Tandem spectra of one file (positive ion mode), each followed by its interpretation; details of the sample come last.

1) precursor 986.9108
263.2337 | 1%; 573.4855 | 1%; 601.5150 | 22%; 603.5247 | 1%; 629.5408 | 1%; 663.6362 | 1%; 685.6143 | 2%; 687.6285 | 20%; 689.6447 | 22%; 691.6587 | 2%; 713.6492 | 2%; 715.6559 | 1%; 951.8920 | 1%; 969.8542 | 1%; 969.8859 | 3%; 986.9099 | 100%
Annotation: The ion is C63H120NO6+. Class: Glycerolipids. (p = 1.00). Elutes at 11.4 min.
Peak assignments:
m/z 685.6143 C45H81O4+
m/z 687.6285 C45H83O4+
m/z 689.6447 C45H85O4+
m/z 691.6587 C45H87O4+
m/z 713.6492 C47H85O4+
m/z 969.8859 C63H117O6+ (NH3 lost)
m/z 986.9099 C63H120NO6+ (precursor)

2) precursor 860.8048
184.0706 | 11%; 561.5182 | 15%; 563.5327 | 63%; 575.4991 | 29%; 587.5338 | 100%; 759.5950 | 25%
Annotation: Best ion formula, uncertain: C55H106NO5+. Another ion of the same compound would help confirm this. Elutes at 10.8 min.

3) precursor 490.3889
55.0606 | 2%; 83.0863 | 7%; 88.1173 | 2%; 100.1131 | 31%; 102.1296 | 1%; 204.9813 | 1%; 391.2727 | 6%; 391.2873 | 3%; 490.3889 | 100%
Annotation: C30H52NO4+; most likely C30H51NO4 as [M+H]+. No structure assigned. (p = 0.86). Elutes at 11.4 min.
Peak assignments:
m/z 83.0863 C6H11+
m/z 100.1131 C6H14N+
m/z 391.2727 C23H37NO4+•
m/z 391.2873 C24H39O4+ (C6H13N lost)
m/z 490.3889 C30H52NO4+ (precursor)

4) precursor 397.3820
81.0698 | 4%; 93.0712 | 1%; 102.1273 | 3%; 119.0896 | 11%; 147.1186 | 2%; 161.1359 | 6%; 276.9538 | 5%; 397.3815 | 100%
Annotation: Small ions: 102.1273 C6H16N+, 93.0712 C7H9+, 81.0698 C6H9+. No confident formula. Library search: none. Elutes at 10.9 min.

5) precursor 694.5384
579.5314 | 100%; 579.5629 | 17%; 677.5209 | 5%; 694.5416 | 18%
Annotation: Best ion formula, uncertain: C37H77NO8P+. Another ion of the same compound would help confirm this. Elutes at 11.3 min.

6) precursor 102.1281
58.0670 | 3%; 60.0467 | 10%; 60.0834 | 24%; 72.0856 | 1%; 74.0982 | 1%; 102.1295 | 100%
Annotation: Best ion formula, uncertain: C6H16N+. Elutes at 11.3 min.

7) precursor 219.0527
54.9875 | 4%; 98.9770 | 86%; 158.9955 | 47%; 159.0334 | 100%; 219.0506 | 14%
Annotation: Reads as metal adduct ion. (p = 0.60). Elutes at 17.8 min.

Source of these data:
Method: positive mode
Run type: pooled QC
Title: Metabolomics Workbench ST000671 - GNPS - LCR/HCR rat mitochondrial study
